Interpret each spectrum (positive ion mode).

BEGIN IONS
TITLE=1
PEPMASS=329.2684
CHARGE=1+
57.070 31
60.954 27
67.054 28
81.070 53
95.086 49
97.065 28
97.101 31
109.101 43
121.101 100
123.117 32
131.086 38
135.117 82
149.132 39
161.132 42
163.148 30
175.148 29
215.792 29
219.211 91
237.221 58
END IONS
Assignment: C19H37O4+; most likely C19H36O4 as [M+H]+. No structure assigned. Confidence 0.94. Retention time: 918 s.

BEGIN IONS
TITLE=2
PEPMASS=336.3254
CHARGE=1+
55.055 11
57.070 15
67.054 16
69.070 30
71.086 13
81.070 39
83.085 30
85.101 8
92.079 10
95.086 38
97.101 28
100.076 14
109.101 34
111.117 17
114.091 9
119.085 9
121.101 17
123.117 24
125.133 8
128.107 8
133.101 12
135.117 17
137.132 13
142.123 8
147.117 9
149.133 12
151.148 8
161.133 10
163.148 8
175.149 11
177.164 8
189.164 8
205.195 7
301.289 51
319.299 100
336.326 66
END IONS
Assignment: Mass differences fit NH3 to 319.299, H2O + NH3 to 301.289. A weak lead: FA 22:2 amide, C22H41NO, [M+H]+. Confidence 0.77. Retention time: 925 s.

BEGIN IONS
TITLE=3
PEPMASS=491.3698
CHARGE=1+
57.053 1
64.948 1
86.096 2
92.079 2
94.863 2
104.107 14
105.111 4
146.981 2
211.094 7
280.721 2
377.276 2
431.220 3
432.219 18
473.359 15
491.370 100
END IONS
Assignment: Mass differences fit H2O to 473.359. Low-mass fragments fit 104.107 C5H14NO+, 86.096 C5H12N+. No formula scored well. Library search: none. Retention time: 918 s.

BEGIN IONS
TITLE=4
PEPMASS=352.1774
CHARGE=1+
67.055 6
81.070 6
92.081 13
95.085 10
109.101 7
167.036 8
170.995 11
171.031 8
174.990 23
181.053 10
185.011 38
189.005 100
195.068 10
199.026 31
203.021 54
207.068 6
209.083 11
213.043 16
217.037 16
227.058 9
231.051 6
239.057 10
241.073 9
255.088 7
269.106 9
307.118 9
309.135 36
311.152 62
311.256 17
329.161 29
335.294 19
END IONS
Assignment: Low-mass fragments fit 109.101 C8H13+, 95.085 C7H11+, 81.070 C6H9+, 67.055 C5H7+. No formula scored well. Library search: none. Retention time: 937 s.

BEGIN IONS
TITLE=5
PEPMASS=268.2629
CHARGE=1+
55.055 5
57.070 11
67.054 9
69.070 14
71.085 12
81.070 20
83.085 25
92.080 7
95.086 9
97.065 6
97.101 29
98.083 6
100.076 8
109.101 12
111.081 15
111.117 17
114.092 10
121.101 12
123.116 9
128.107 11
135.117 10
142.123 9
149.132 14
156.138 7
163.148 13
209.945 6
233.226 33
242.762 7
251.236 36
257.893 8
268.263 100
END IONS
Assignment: Mass differences fit NH3 to 251.236, H2O + NH3 to 233.226. A weak lead: FA 17:1 amide, C17H33NO, [M+H]+. Confidence 0.52. Retention time: 934 s.

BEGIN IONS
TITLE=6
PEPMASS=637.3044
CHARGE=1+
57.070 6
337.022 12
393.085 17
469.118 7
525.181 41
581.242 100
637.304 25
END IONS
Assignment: Mass differences fit C4H8 to 581.242. Low-mass fragments fit 57.070 C4H9+. Tentative formulas, best first: C28H46N4NaO11+ (87% of fragment height). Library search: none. Retention time: 911 s.

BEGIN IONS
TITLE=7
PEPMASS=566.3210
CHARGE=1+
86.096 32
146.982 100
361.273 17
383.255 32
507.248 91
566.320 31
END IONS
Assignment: Mass differences fit C3H9N to 507.248. C28H50NNaO7P+; most likely C28H50NO7P as [M+Na]+. No structure assigned. Likely class: Glycerophospholipids. Confidence 0.97. Retention time: 917 s.

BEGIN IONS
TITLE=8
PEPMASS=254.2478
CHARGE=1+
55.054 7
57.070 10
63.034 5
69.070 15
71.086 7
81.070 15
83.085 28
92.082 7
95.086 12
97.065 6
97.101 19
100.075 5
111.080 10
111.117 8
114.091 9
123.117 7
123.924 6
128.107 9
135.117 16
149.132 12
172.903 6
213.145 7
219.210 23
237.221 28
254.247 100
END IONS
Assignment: Mass differences fit NH3 to 237.221, H2O + NH3 to 219.210. C16H32NO+; most likely C16H31NO as [M+H]+. No structure assigned. Confidence 0.76. Retention time: 917 s.

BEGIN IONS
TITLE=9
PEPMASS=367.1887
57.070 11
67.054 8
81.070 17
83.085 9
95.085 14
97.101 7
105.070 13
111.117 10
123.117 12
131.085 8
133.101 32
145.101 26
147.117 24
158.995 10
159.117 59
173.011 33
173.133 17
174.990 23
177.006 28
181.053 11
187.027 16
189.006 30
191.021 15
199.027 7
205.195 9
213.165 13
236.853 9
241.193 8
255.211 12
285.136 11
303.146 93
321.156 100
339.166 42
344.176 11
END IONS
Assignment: Low-mass fragments fit 173.133 C13H17+, 159.117 C12H15+, 147.117 C11H15+, 145.101 C11H13+, 133.101 C10H13+, 105.070 C8H9+, 95.085 C7H11+, 81.070 C6H9+. No formula scored well. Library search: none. Retention time: 932 s.

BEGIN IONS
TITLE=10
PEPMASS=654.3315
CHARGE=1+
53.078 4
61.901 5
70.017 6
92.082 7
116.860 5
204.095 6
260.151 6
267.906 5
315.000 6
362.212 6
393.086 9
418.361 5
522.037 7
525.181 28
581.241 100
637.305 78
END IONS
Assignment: Mass differences fit NH3 to 637.305. Ion formula probably C33H54NO8P2+. Confidence 0.58. Retention time: 912 s.
Ranked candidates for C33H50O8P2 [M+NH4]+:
- CC(C)(C)c1ccc(OP2(=O)OCC3(CO2)COP(=O)(Oc2ccc(C(C)(C)C)cc2C(C)(C)C)OC3)c(C(C)(C)C)c1 0.33
- none of these 0.67

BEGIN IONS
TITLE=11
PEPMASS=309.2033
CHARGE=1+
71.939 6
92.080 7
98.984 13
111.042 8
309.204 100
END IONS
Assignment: C16H30NaO4+; most likely C16H30O4 as [M+Na]+. No structure assigned. Confidence 0.77. Retention time: 917 s.
Ranked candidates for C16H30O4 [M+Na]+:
- 2,2,4-Trimethyl-1,3-pentadienol diisobutyrate, CC(C)C(=O)OCC(C)(C)C(OC(=O)C(C)C)C(C)C 0.27
- none of these 0.73

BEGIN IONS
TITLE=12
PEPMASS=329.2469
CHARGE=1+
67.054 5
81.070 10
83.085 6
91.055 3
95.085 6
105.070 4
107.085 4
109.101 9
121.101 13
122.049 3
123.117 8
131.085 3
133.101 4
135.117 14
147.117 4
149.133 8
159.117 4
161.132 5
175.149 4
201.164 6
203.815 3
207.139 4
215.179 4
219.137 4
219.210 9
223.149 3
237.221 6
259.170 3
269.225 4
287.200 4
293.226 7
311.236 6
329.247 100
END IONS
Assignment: Mass differences fit H2O to 311.236, 2 H2O to 293.226, C3H6 to 287.200, C2H4O2 to 269.225. Likely the lipid FA 22:6 (C22H32O2, [M+H]+). Confidence 0.80. Retention time: 919 s.

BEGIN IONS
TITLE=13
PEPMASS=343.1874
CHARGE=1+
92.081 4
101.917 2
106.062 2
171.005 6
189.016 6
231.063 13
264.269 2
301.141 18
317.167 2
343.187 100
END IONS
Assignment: Mass differences fit C3H6 to 301.141. [M+Na]+ of C19H28O4; a weak lead is Phthalic acid, octyl propyl ester, CCCCCCCCOC(=O)c1ccccc1C(=O)OCCC or something close to it. Likely class: Benzene and substituted derivatives. Confidence 0.58. Retention time: 926 s.
Ranked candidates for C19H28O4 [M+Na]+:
- Phthalic acid, octyl propyl ester, CCCCCCCCOC(=O)c1ccccc1C(=O)OCCC 0.58
- CCCCC(CC)COC(=O)c1ccccc1C(=O)OC(C)C 0.07
- 1-O-octyl 2-O-propan-2-yl benzene-1,2-dicarboxylate, CCCCCCCCOC(=O)c1ccccc1C(=O)OC(C)C 0.04
- none of these 0.31

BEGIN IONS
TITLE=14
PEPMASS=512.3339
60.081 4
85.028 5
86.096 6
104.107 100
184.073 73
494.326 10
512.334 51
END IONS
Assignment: A weak lead: LPC 16:0;O, C24H50NO8P, [M+H]+. Confidence 0.97. Retention time: 919 s.

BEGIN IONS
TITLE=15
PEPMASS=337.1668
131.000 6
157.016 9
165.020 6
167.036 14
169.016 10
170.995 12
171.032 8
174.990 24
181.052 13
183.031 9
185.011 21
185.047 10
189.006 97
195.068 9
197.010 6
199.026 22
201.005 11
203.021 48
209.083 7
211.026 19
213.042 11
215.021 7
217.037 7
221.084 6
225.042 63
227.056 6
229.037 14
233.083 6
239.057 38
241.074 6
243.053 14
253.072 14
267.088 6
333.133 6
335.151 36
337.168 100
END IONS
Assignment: Reads as metal adduct ion. Confidence 0.88. Retention time: 946 s.

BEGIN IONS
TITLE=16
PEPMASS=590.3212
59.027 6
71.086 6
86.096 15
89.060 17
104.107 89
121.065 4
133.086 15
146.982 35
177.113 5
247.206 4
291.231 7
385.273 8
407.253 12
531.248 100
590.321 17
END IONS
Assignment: Mass differences fit C3H9N to 531.248. A weak lead: LPC 22:6, C30H50NO7P, [M+Na]+. Confidence 0.63. Retention time: 910 s.

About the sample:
Organism: Homo sapiens
Material: plasma (reference material SRM 1950)
Method: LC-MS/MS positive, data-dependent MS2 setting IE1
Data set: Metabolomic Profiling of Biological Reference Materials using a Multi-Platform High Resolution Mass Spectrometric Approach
Keywords: Metabolomics, Biofluid
